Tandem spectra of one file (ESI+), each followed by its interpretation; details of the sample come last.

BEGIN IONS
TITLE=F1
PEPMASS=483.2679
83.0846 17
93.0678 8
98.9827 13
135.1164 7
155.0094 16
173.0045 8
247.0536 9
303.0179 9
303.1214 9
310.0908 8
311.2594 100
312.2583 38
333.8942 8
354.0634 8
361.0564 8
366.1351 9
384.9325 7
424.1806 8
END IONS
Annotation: By mass alone: 135.1164 C10H15+. Observed at 4.7 min.

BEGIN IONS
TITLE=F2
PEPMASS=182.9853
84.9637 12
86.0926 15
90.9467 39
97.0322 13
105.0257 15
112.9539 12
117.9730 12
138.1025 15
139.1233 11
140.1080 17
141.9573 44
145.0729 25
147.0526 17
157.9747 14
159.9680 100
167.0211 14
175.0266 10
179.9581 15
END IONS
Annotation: No confident match or formula. Observed at 12.9 min.

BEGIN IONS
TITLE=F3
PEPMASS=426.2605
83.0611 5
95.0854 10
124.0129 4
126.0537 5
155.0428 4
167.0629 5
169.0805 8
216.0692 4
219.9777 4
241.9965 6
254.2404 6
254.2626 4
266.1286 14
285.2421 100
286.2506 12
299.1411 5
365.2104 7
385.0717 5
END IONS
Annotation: Best ion formula, uncertain: C21H36N3O6+. (p = 0.57). Observed at 4.1 min.
Fragment ions: 83.0611 C4H7N2+; 95.0854 C7H11+; 285.2421 C17H33O3+

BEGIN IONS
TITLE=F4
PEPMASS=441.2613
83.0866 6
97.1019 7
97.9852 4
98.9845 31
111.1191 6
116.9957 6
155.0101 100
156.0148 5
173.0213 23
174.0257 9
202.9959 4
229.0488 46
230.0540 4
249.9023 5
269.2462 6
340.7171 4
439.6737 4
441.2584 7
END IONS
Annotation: Likely the lipid LPG O-14:1 (C20H41O8P, [M+H]+). (p = 0.71). Observed at 4.7 min.
Fragment ions: 97.1019 C7H13+; 98.9845 H4O4P+; 155.0101 C3H8O5P+; 173.0213 C3H10O6P+; 202.9959 C3H8O8P+; 441.2584 precursor

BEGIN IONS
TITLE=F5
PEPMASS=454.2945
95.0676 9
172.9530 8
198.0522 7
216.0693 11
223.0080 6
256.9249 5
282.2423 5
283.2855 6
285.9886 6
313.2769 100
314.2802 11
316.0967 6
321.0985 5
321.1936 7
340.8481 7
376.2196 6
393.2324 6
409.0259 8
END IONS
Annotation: Composition C21H45NO7P+; not identified further. Observed at 4.7 min.

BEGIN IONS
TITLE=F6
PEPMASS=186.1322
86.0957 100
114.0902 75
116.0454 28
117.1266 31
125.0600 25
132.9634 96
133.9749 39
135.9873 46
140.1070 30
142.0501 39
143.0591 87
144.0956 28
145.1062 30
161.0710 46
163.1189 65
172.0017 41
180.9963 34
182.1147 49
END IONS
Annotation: No annotation. Observed at 11.4 min.

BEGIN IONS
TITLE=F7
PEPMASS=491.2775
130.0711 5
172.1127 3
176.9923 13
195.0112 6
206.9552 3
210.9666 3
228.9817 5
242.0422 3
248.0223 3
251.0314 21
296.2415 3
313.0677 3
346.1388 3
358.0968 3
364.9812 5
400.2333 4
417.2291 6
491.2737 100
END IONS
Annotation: Best ion formula, uncertain: C22H45NaO8P+. This ion alone may not settle the call. Observed at 5.7 min.

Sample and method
Species named by the depositors: Homo sapiens
Mass spectrometer: maXis
Study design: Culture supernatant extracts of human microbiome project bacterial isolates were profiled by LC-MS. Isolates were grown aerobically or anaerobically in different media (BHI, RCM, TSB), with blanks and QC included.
Sample metadata: material: culture supernatant; setting: anaerobic; extract: SPE, 100% methanol elution; medium: reinforced clostridial medium; method: C18 reverse phase, positive ESI, maXis Impact HD
Data set: HMP cultures full set
